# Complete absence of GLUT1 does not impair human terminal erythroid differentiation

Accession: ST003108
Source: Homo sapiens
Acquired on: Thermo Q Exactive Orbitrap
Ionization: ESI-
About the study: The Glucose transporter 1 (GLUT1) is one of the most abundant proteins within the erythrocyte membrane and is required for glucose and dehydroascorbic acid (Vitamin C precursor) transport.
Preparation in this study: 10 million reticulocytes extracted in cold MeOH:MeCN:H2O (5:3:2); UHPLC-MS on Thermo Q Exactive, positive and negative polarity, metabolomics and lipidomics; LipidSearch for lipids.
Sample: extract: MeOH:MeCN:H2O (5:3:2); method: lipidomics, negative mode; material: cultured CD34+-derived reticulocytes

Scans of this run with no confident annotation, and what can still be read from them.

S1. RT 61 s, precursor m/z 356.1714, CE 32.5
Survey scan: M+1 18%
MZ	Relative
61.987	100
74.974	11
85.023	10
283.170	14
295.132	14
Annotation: Tentative composition C17H26NO7-. Much of the strong signal is not assigned to this ion.

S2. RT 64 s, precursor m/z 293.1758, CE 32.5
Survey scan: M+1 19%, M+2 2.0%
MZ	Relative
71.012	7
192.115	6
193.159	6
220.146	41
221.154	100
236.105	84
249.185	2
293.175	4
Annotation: [M-H]- of C17H26O4; a weak lead is CC(C)(C)C1=CC(O)(CCC(=O)O)C=C(C(C)(C)C)C1=O or something close to it. Class: Prenol lipids. (p = 0.52).
Candidates for C17H26O4 [M-H]-, with the chance of each: CC(C)(C)C1=CC(O)(CCC(=O)O)C=C(C(C)(C)C)C1=O (49%); 2-(3,5-ditert-butyl-4-hydroxyphenoxy)propanoic acid, CC(Oc1cc(C(C)(C)C)c(O)c(C(C)(C)C)c1)C(=O)O (10%); none of these (41%)
Peak assignments: 193.159: C13H21O-; 220.146: C14H20O2-•; 221.154: C14H21O2-; 236.105: C13H16O4-•; 293.175: C17H25O4- precursor

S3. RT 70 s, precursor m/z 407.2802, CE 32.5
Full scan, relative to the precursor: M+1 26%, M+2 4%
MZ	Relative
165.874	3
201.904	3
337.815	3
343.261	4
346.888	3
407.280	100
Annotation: C24H39O5-; most likely C24H40O5 as [M-H]-. No structure assigned.
